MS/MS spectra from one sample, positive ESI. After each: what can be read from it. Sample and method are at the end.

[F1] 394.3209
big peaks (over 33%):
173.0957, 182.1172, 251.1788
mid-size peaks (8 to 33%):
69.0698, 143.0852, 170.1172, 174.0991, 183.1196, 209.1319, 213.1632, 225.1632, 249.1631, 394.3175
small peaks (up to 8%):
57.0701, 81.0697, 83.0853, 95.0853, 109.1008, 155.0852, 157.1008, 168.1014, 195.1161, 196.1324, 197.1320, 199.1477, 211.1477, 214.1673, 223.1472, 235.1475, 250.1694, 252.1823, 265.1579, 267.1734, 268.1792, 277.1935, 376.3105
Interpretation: By mass alone: 170.1172 C9H16NO2+, 157.1008 C12H13+, 155.0852 C12H11+, 143.0852 C11H11+, 95.0853 C7H11+, 83.0853 C6H11+, 69.0698 C5H9+, 57.0701 C4H9+. Formula: undetermined. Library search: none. Elutes at 9.8 min.

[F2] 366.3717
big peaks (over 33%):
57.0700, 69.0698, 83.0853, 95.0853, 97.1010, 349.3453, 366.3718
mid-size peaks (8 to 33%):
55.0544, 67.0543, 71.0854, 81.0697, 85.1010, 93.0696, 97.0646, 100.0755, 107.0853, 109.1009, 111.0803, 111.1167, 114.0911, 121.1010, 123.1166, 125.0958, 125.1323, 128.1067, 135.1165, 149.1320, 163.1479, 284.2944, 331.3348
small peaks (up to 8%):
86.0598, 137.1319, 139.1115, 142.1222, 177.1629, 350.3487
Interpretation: C24H48NO+; most likely C24H47NO as [M+H]+. No structure assigned. Class: Fatty Acyls. Elutes at 9.8 min.
Fragment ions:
  55.0544 C4H7+
  57.0700 C4H9+
  67.0543 C5H7+
  69.0698 C5H9+
  71.0854 C5H11+
  81.0697 C6H9+
  83.0853 C6H11+
  85.1010 C6H13+
  86.0598 C4H8NO+
  93.0696 C7H9+
  95.0853 C7H11+
  97.0646 C6H9O+
  97.1010 C7H13+
  100.0755 C5H10NO+
  107.0853 C8H11+
  109.1009 C8H13+
  111.0803 C7H11O+
  111.1167 C8H15+
  114.0911 C6H12NO+
  121.1010 C9H13+
  123.1166 C9H15+
  125.0958 C8H13O+
  125.1323 C9H17+
  128.1067 C7H14NO+
  135.1165 C10H15+
  137.1319 C10H17+
  139.1115 C9H15O+
  142.1222 C8H16NO+
  149.1320 C11H17+
  163.1479 C12H19+
  177.1629 C13H21+
  284.2944 C18H38NO+ loss of C6H10
  331.3348 C24H43+ loss of H2O + NH3
  349.3453 C24H45O+ loss of NH3
  366.3718 C24H48NO+ (precursor)

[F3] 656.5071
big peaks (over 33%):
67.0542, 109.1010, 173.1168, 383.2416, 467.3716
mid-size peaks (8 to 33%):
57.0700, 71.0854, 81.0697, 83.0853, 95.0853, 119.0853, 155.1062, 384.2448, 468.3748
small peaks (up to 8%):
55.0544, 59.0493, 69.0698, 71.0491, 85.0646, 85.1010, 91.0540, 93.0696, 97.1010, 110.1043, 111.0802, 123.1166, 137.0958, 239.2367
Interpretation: Tentative composition C37H70NO8+. Elutes at 9.8 min.
Fragment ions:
  57.0700 C4H9+
  67.0542 C5H7+
  71.0854 C5H11+
  81.0697 C6H9+
  83.0853 C6H11+
  85.1010 C6H13+
  95.0853 C7H11+
  109.1010 C8H13+
  119.0853 C9H11+
  137.0958 C9H13O+
  155.1062 C9H15O2+
  173.1168 C9H17O3+
  383.2416 C21H35O6+
  467.3716 C28H51O5+

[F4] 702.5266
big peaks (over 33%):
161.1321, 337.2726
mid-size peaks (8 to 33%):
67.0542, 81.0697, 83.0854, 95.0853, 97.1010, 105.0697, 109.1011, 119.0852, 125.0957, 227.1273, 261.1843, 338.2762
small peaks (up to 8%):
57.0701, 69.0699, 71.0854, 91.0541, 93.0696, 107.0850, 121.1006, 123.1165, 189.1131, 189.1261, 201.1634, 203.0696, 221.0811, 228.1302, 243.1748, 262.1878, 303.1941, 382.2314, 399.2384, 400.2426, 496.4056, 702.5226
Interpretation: Tentative composition C42H72NO7+. Another ion of the same compound would help confirm this. Elutes at 9.9 min.
Fragment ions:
  57.0701 C4H9+
  67.0542 C5H7+
  69.0699 C5H9+
  71.0854 C5H11+
  81.0697 C6H9+
  83.0854 C6H11+
  91.0541 C7H7+
  93.0696 C7H9+
  95.0853 C7H11+
  97.1010 C7H13+
  105.0697 C8H9+
  107.0850 C8H11+
  109.1011 C8H13+
  119.0852 C9H11+
  121.1006 C9H13+
  123.1165 C9H15+
  125.0957 C8H13O+
  161.1321 C12H17+
  189.1261 C13H17O+
  201.1634 C15H21+
  203.0696 C12H11O3+
  221.0811 C12H13O4+
  227.1273 C12H19O4+
  261.1843 C17H25O2+
  303.1941 C19H27O3+
  337.2726 C21H37O3+
  702.5226 C42H72NO7+ (precursor)

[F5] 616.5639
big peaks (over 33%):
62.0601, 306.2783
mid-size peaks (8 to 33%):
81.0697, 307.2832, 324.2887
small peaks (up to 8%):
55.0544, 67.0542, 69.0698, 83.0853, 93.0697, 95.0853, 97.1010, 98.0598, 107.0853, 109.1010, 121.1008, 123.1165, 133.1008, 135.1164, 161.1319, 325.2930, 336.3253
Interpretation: Tentative composition C40H74NO3+. Elutes at 9.8 min.
Fragment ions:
  62.0601 C2H8NO+
  67.0542 C5H7+
  69.0698 C5H9+
  81.0697 C6H9+
  95.0853 C7H11+
  109.1010 C8H13+
  306.2783 C20H36NO+
  324.2887 C20H38NO2+
Chance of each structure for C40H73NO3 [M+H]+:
  CCCCCC=CCC=CCCCCCCCC(=O)NCCOC(=O)CCCCCCCCCC=CCCCCCCCC (in silico), p=11%
  not listed, p=89%

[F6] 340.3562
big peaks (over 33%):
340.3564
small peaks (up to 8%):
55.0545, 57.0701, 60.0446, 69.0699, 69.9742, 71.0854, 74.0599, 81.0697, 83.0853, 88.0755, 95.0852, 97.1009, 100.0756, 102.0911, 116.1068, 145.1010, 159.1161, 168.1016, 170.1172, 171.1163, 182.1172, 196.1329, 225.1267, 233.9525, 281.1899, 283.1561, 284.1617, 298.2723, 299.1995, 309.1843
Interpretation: Tentatively Docosanamide, CCCCCCCCCCCCCCCCCCCCCC(N)=O or a related isomer (C22H45NO, [M+H]+). Class: Fatty Acyls. Elutes at 9.8 min.
Fragment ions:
  55.0545 C4H7+
  57.0701 C4H9+
  60.0446 C2H6NO+
  69.0699 C5H9+
  71.0854 C5H11+
  74.0599 C3H8NO+
  81.0697 C6H9+
  83.0853 C6H11+
  88.0755 C4H10NO+
  95.0852 C7H11+
  97.1009 C7H13+
  100.0756 C5H10NO+
  102.0911 C5H12NO+
  116.1068 C6H14NO+
  340.3564 C22H46NO+ (precursor)
Chance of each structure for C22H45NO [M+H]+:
  Docosanamide, CCCCCCCCCCCCCCCCCCCCCC(N)=O, p=39%
  not listed, p=61%

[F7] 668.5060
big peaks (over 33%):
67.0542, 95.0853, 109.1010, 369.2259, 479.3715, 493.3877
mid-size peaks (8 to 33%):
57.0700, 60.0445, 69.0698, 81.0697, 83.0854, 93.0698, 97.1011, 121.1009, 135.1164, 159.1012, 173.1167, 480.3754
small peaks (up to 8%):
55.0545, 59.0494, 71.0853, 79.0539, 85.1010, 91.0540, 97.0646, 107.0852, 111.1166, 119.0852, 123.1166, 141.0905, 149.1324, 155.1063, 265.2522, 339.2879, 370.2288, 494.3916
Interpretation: Tentative composition C38H70NO8+. Elutes at 9.8 min.
Fragment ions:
  55.0545 C4H7+
  57.0700 C4H9+
  59.0494 C3H7O+
  67.0542 C5H7+
  69.0698 C5H9+
  71.0853 C5H11+
  79.0539 C6H7+
  81.0697 C6H9+
  83.0854 C6H11+
  85.1010 C6H13+
  93.0698 C7H9+
  95.0853 C7H11+
  97.0646 C6H9O+
  97.1011 C7H13+
  107.0852 C8H11+
  109.1010 C8H13+
  111.1166 C8H15+
  119.0852 C9H11+
  121.1009 C9H13+
  123.1166 C9H15+
  135.1164 C10H15+
  141.0905 C8H13O2+
  149.1324 C11H17+
  155.1063 C9H15O2+
  159.1012 C8H15O3+
  173.1167 C9H17O3+
  265.2522 C18H33O+
  339.2879 C21H39O3+
  369.2259 C20H33O6+
  479.3715 C29H51O5+
  493.3877 C30H53O5+

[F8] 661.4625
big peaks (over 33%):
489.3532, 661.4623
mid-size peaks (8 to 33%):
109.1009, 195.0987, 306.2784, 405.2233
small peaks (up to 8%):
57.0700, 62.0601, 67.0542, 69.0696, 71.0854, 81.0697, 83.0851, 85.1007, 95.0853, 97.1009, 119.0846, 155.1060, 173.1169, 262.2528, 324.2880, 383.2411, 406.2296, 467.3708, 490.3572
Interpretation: Tentative composition C37H66NaO8+. Elutes at 9.9 min.
Fragment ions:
  57.0700 C4H9+
  67.0542 C5H7+
  71.0854 C5H11+
  81.0697 C6H9+
  83.0851 C6H11+
  85.1007 C6H13+
  95.0853 C7H11+
  109.1009 C8H13+
  155.1060 C9H15O2+
  173.1169 C9H17O3+
  195.0987 C9H16NaO3+
  383.2411 C21H35O6+
  405.2233 C21H34NaO6+
  489.3532 C28H50NaO5+
  661.4623 C37H66NaO8+ (precursor)

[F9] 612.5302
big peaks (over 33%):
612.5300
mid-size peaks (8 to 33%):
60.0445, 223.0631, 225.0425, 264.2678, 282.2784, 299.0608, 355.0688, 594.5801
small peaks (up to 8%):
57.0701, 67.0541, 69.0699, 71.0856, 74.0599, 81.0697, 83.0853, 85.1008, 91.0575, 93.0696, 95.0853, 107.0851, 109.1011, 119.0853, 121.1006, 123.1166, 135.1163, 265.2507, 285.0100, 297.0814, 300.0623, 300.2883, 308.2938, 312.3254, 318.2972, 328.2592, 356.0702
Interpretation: C38H71NNaO3+; most likely C38H71NO3 as [M+Na]+. No structure assigned. Another ion of the same compound would help confirm this. Elutes at 9.8 min.
Fragment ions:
  57.0701 C4H9+
  60.0445 C2H6NO+
  67.0541 C5H7+
  69.0699 C5H9+
  71.0856 C5H11+
  74.0599 C3H8NO+
  81.0697 C6H9+
  83.0853 C6H11+
  85.1008 C6H13+
  93.0696 C7H9+
  95.0853 C7H11+
  107.0851 C8H11+
  109.1011 C8H13+
  119.0853 C9H11+
  121.1006 C9H13+
  123.1166 C9H15+
  135.1163 C10H15+
  264.2678 C18H34N+
  282.2784 C18H36NO+
  300.2883 C18H38NO2+
  308.2938 C20H38NO+
  312.3254 C20H42NO+
  328.2592 C20H35NNaO+
  612.5300 C38H71NNaO3+ (precursor)

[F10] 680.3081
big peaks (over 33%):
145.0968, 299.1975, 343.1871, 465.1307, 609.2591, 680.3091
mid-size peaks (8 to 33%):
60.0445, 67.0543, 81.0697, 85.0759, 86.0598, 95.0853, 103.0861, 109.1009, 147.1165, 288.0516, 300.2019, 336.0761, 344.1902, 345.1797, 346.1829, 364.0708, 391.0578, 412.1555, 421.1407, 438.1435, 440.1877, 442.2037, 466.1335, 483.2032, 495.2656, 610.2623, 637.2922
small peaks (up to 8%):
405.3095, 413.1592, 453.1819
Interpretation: By mass alone: 147.1165 C11H15+, 145.0968 C6H13N2O2+, 109.1009 C8H13+, 103.0861 C4H11N2O+, 95.0853 C7H11+, 86.0598 C4H8NO+, 85.0759 C4H9N2+, 81.0697 C6H9+, 67.0543 C5H7+, 60.0445 C2H6NO+. Formula: undetermined. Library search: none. Elutes at 9.8 min.

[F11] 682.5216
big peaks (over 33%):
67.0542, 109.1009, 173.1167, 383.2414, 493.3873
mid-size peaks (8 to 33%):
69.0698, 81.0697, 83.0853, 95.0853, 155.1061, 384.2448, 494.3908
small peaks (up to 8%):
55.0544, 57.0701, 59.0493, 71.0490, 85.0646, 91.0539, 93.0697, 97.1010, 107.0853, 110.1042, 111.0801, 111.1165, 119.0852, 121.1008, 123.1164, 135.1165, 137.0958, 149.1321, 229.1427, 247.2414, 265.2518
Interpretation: Tentative composition C39H72NO8+. Elutes at 9.9 min.
Fragment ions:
  55.0544 C4H7+
  67.0542 C5H7+
  69.0698 C5H9+
  81.0697 C6H9+
  83.0853 C6H11+
  93.0697 C7H9+
  95.0853 C7H11+
  97.1010 C7H13+
  109.1009 C8H13+
  111.0801 C7H11O+
  119.0852 C9H11+
  121.1008 C9H13+
  135.1165 C10H15+
  137.0958 C9H13O+
  155.1061 C9H15O2+
  173.1167 C9H17O3+
  265.2518 C18H33O+
  383.2414 C21H35O6+
  493.3873 C30H53O5+

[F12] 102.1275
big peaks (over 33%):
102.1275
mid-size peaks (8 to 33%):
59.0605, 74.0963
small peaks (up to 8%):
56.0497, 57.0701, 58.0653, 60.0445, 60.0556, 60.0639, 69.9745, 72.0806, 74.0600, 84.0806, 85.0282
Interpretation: [M+H]+ of C6H15N; best candidate, uncertain: Triethylamine, CCN(CC)CC. Class: Organonitrogen compounds. Elutes at 9.9 min.
Fragment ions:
  57.0701 C4H9+ loss of C2H7N
  58.0653 C3H8N+ loss of C3H8
  72.0806 C4H10N+ loss of C2H6
  74.0963 C4H12N+ loss of C2H4
  102.1275 C6H16N+ (precursor)
Chance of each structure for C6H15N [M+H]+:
  Triethylamine, CCN(CC)CC, p=61%
  N,N-dimethylbutylamine, CCCCN(C)C, p=4%
  hexylamine, CCCCCCN, p=3%
  not listed, p=32%

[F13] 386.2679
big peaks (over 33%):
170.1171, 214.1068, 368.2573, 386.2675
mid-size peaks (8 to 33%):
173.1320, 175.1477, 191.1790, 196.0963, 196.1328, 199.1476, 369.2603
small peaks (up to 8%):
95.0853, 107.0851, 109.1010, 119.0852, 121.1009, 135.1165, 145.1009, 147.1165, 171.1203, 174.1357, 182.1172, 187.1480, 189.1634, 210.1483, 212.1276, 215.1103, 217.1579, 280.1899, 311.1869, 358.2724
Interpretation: C24H36NO3+; most likely C24H35NO3 as [M+H]+. No structure assigned. Elutes at 9.9 min.
Fragment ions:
  95.0853 C7H11+
  119.0852 C9H11+
  170.1171 C9H16NO2+
  173.1320 C13H17+
  175.1477 C13H19+
  182.1172 C10H16NO2+
  189.1634 C14H21+
  191.1790 C14H23+
  196.0963 C10H14NO3+
  196.1328 C11H18NO2+
  199.1476 C15H19+
  217.1579 C15H21O+
  358.2724 C23H36NO2+ loss of CO
  368.2573 C24H34NO2+ loss of H2O
  386.2675 C24H36NO3+ (precursor)

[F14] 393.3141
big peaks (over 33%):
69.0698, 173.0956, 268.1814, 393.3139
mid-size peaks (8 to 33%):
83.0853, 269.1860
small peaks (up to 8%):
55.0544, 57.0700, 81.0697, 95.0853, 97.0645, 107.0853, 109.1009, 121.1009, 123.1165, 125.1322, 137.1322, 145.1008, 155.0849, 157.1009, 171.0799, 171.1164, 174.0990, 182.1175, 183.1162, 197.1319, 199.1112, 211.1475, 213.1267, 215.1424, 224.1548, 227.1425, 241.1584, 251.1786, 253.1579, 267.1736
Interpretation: [M+H]+ of C28H40O; best candidate, uncertain: Ergosta-4,6,8(14),22-tetraen-3-one, CC(C)C(C)C=CC(C)C1CCC2=C3C=CC4=CC(=O)CCC4(C)C3CCC21C. Elutes at 9.9 min.
Fragment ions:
  57.0700 C4H9+
  69.0698 C5H9+
  81.0697 C6H9+
  83.0853 C6H11+
  95.0853 C7H11+
  109.1009 C8H13+
  123.1165 C9H15+
  125.1322 C9H17+
  171.0799 C12H11O+
  173.0956 C12H13O+
  199.1112 C14H15O+
  211.1475 C16H19+
  213.1267 C15H17O+
  215.1424 C15H19O+
  253.1579 C18H21O+
  267.1736 C19H23O+
  268.1814 C19H24O+•
  393.3139 C28H41O+ (precursor)
Chance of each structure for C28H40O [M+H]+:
  Ergosta-4,6,8(14),22-tetraen-3-one, CC(C)C(C)C=CC(C)C1CCC2=C3C=CC4=CC(=O)CCC4(C)C3CCC21C, p=66%
  not listed, p=34%

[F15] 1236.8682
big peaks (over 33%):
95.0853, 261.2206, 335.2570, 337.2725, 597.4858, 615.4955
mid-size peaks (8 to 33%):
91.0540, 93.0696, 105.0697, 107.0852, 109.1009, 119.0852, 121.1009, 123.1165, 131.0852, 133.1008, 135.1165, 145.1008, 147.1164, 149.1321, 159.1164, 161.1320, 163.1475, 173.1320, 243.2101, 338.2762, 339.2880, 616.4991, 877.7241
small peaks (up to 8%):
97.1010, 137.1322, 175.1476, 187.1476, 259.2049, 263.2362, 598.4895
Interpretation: By mass alone: 173.1320 C13H17+, 163.1475 C12H19+, 161.1320 C12H17+, 159.1164 C12H15+, 149.1321 C11H17+, 147.1164 C11H15+, 145.1008 C11H13+, 137.1322 C10H17+, 135.1165 C10H15+, 133.1008 C10H13+, 131.0852 C10H11+, 123.1165 C9H15+, 121.1009 C9H13+, 119.0852 C9H11+, 109.1009 C8H13+, 107.0852 C8H11+, 105.0697 C8H9+, 97.1010 C7H13+, 95.0853 C7H11+, 93.0696 C7H9+, 91.0540 C7H7+. Formula: undetermined. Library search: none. Elutes at 9.9 min.

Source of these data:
Organism: Alternaria
Instrument: Q Exactive
Extract: ethyl acetate
Method: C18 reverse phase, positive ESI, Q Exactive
Time: 3 weeks
Material: fungal culture extract
Dataset: Chemical and Genetic Fungal Diversity
